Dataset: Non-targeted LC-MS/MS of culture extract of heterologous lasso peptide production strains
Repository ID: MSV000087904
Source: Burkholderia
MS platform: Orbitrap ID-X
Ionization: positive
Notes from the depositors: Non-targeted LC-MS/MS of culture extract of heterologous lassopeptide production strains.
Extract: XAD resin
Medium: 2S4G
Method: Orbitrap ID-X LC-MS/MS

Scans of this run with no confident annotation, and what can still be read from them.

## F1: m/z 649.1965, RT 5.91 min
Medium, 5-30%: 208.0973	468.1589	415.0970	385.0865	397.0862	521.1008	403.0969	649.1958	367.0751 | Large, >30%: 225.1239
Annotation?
Formula: undetermined. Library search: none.

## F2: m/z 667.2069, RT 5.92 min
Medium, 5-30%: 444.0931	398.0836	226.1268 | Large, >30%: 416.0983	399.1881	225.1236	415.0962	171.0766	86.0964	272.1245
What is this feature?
Low-mass fragments fit 171.0766 C7H11N2O3+, 86.0964 C5H12N+. Formula: undetermined. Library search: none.

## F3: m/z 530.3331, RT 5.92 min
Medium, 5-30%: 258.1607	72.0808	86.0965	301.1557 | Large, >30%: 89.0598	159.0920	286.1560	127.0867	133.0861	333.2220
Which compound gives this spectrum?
C28H44N5O5+; most likely C28H43N5O5 as [M+H]+. No structure assigned. This scan alone may not settle the call.
Fragment ions: m/z 333.2220 C24H29O+ | m/z 301.1557 C17H21N2O3+ | m/z 286.1560 C16H20N3O2+ | m/z 258.1607 C15H20N3O+ | m/z 159.0920 C10H11N2+ | m/z 86.0965 C5H12N+ | m/z 72.0808 C4H10N+

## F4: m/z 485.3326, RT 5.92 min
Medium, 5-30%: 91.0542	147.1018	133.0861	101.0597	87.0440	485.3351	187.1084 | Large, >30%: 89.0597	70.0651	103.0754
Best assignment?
Low-mass fragments fit 147.1018 C7H15O3+, 133.0861 C6H13O3+, 103.0754 C5H11O2+, 101.0597 C5H9O2+, 91.0542 C7H7+, 89.0597 C4H9O2+, 87.0440 C4H7O2+, 70.0651 C4H8N+. Formula: undetermined. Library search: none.

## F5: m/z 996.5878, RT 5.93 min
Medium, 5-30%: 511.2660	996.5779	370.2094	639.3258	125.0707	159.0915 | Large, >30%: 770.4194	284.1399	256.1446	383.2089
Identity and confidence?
Low-mass fragments fit 159.0915 C10H11N2+. Formula: undetermined. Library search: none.

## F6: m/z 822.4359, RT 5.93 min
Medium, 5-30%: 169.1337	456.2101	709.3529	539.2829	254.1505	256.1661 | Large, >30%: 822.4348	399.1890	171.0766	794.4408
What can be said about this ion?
Losses from the precursor: CO to 794.4408. Low-mass fragments fit 171.0766 C7H11N2O3+, 169.1337 C9H17N2O+. Formula: undetermined. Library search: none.

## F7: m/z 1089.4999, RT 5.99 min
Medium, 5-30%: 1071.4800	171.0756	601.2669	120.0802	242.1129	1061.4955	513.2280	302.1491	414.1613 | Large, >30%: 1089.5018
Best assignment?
Low-mass fragments fit 120.0802 C8H10N+. Formula: undetermined. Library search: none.

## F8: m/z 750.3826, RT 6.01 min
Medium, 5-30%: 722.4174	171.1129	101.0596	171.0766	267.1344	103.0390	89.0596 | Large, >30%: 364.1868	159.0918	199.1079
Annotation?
Low-mass fragments fit 171.1129 C8H15N2O2+, 171.0766 C7H11N2O3+, 159.0918 C10H11N2+, 103.0390 C4H7O3+, 101.0596 C5H9O2+, 89.0596 C4H9O2+. Formula: undetermined. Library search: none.

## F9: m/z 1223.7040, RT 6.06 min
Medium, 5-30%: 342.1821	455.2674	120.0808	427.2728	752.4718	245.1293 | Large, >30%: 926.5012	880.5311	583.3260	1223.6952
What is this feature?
Ion formula probably C60H95N12O15+.
Fragment ions: m/z 1223.6952 C60H95N12O15+ precursor | m/z 342.1821 C19H24N3O3+ | m/z 245.1293 C14H17N2O2+ | m/z 120.0808 C8H10N+

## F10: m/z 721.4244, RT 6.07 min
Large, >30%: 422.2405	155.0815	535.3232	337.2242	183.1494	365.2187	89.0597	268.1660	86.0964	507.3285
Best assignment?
Low-mass fragments fit 89.0597 C4H9O2+, 86.0964 C5H12N+. Tentative formulas, best first: C33H61N4O13+ (score 0.10, explains 100%). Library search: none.

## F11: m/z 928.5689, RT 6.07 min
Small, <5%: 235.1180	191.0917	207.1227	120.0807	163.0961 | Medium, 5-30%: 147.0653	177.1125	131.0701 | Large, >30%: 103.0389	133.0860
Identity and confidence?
Low-mass fragments fit 147.0653 C6H11O4+, 133.0860 C6H13O3+, 131.0701 C6H11O3+, 103.0389 C4H7O3+. Formula: undetermined. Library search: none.

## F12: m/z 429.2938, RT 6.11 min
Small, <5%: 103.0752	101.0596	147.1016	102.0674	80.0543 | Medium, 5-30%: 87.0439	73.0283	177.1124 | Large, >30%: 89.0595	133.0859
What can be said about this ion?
Low-mass fragments fit 133.0859 C6H13O3+, 89.0595 C4H9O2+, 87.0439 C4H7O2+, 73.0283 C3H5O2+. Formula: undetermined. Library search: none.

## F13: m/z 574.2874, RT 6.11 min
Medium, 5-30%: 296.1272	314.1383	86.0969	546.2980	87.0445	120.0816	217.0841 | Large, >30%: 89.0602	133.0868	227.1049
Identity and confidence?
C28H40N5O8+; most likely C28H39N5O8 as [M+H]+. No structure assigned. Class: Carboxylic acids and derivatives. This scan alone may not settle the call.
Fragment ions: m/z 314.1383 C18H20NO4+ | m/z 227.1049 C13H13N3O+• | m/z 217.0841 C11H11N3O2+• | m/z 120.0816 C8H10N+ | m/z 87.0445 C4H7O2+ | m/z 86.0969 C5H12N+

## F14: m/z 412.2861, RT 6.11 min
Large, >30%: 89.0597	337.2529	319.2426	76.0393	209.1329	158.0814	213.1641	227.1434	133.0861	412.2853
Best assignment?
C26H38NO3+; most likely C26H41NO5 as [M+H-2H2O]+. No structure assigned. Class: Steroids and steroid derivatives.
Fragment ions: m/z 412.2853 C26H38NO3+ precursor | m/z 337.2529 C24H33O+ (C2H5NO2 lost) | m/z 319.2426 C24H31+ (C2H7NO3 lost) | m/z 227.1434 C16H19O+ | m/z 213.1641 C16H21+ | m/z 209.1329 C16H17+ | m/z 158.0814 C7H12NO3+ | m/z 76.0393 C2H6NO2+

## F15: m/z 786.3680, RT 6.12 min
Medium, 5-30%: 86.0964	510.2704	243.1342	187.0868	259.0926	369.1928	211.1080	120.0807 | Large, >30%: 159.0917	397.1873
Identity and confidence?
Low-mass fragments fit 159.0917 C10H11N2+, 120.0807 C8H10N+, 86.0964 C5H12N+. Formula: undetermined. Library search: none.
